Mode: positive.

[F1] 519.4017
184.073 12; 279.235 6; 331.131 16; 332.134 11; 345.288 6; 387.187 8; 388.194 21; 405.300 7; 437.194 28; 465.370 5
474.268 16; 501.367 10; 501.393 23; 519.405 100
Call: Losses from the precursor: 3 H2O to 465.370. Observed at 0.9 min.

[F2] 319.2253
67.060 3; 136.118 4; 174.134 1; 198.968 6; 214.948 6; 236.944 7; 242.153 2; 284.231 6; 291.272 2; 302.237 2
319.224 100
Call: Composition C18H32NaO3+; not identified further. Another ion of the same compound would help confirm this. Observed at 0.9 min.

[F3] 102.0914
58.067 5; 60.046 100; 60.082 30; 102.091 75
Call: Best ion formula, uncertain: C5H12NO+. Observed at 0.9 min.

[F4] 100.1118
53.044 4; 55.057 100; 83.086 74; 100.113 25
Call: Composition C6H14N+; not identified further. A better scan would help confirm this. Much of the strong signal is not assigned to this ion. Observed at 0.9 min.

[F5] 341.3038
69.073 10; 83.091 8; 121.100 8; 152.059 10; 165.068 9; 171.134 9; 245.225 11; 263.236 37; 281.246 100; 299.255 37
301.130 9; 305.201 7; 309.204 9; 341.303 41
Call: Losses from the precursor: C3H6 to 299.255. Observed at 0.9 min.

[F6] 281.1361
69.036 17; 83.050 7 <C5H7O+>; 91.056 7; 105.070 7 <C8H9+>; 107.085 31 <C8H11+>; 119.088 9; 129.052 6; 133.065 18 <C9H9O+>; 135.080 100 <C9H11O+>; 147.066 13 <C6H11O4+>
149.023 24 <C8H5O3+>; 150.026 34; 151.029 48; 281.137 36 <precursor>
Call: Likely formula C15H20O5 ([M+H]+, ion C15H21O5+). Observed at 0.8 min.

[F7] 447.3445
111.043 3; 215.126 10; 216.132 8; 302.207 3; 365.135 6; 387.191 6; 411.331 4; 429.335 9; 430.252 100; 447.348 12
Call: Best ion formula, uncertain: C28H47O4+. A better scan would help confirm this. Much of the strong signal is not assigned to this ion. Observed at 0.9 min.

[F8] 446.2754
111.044 3; 129.054 5 <C6H9O3+>; 215.127 19 <C11H19O4+>; 301.200 3; 429.247 100 <C22H37O8+ (loss of NH3)>; 446.271 23 <precursor>
Call: Tentatively CC1(C)COC(=O)CCCCC(=O)OCC(C)(C)COC(=O)CCCCC(=O)OC1 (C22H36O8, [M+NH4]+). Observed at 0.8 min.
Structure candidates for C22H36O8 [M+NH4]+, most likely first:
  CC1(C)COC(=O)CCCCC(=O)OCC(C)(C)COC(=O)CCCCC(=O)OC1, p=0.68
  none of these, p=0.32

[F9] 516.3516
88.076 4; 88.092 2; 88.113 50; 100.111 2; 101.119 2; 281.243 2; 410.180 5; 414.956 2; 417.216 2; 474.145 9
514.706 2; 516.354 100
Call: Fragments with one fitting formula: 88.113 C5H14N+, 88.076 C4H10NO+. Candidate ion formulas, none certain: C27H50NO8+ (score 0.10, explains 49%). Observed at 0.9 min.

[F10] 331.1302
83.053 2; 91.054 1; 98.984 2 <H4O4P+>; 121.101 3 <C9H13+>; 149.024 3 <C8H5O3+>; 149.061 4; 175.015 45 <C6H8O4P+>; 176.016 2; 227.047 3 <C10H12O4P+>; 231.079 4 <C10H16O4P+>
275.067 9 <C11H16O6P+ (loss of C4H8)>; 282.214 1; 295.240 2; 331.130 100 <precursor>
Call: Best ion formula, uncertain: C15H24O6P+. Observed at 0.8 min.
Structure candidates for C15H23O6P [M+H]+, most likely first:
  CCCCOP(=O)(OCC1(CO)COC1)Oc1ccccc1 (in silico), p=0.15
  none of these, p=0.85

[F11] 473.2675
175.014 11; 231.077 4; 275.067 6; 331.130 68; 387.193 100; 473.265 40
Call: Candidate ion formulas, none certain: C24H42O7P+ (score 0.30, explains 83%). Observed at 0.9 min.

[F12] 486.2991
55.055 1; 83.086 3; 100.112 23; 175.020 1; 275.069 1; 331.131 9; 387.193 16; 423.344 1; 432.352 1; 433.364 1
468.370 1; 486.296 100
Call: Fragments with one fitting formula: 100.112 C6H14N+, 83.086 C6H11+. Candidate ion formulas, none certain: C32H40NO3+ (score 0.21, explains 68%). Observed at 0.8 min.

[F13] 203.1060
82.998 13; 101.008 28; 120.967 10; 121.063 18; 128.061 10 <C10H8+•>; 141.069 17 <C11H9+ (loss of C2H6O2)>; 145.064 13 <C10H9O+ (loss of C3H6O)>; 146.073 27 <C10H10O+•>; 161.064 22; 161.095 58 <C11H13O+ (loss of C2H2O)>
170.073 12 <C12H10O+•>; 175.076 10; 185.094 30; 203.106 100 <precursor>
Call: Composition C13H15O2+; not identified further. A better scan would help confirm this. Observed at 1.0 min.
Structure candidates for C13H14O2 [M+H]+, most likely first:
  octadecanoyl-[ACP], C=C(C)C1Cc2cc(C(C)=O)ccc2O1, p=0.10
  4-methoxy-2a-methyl-7,7a-dihydro-2H-cyclobuta[a]inden-1-one, COc1ccc2c(c1)C1(C)CC(=O)C1C2, p=0.04
  6-methoxy-4,4-dimethylnaphthalen-1-one, COc1ccc2c(c1)C(C)(C)C=CC2=O, p=0.03
  none of these, p=0.83

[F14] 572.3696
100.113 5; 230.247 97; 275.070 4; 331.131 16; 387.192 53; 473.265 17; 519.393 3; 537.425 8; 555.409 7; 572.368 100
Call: Candidate ion formulas, none certain: C30H55NO7P+ (score 0.18, explains 72%). Observed at 1.0 min.

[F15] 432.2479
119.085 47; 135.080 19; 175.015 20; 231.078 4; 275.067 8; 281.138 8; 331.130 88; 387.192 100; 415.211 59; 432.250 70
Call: Fragments with one fitting formula: 119.085 C9H11+. Candidate ion formulas, none certain: C23H34N3O5+ (score 0.08, explains 98%). Observed at 0.8 min.

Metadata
Organism or sample type: Homo sapiens
Preparation in this study: Serum lipid extraction.
Clinical group: benign multiple sclerosis
Material: serum
Method: LC-QTOF positive mode
Data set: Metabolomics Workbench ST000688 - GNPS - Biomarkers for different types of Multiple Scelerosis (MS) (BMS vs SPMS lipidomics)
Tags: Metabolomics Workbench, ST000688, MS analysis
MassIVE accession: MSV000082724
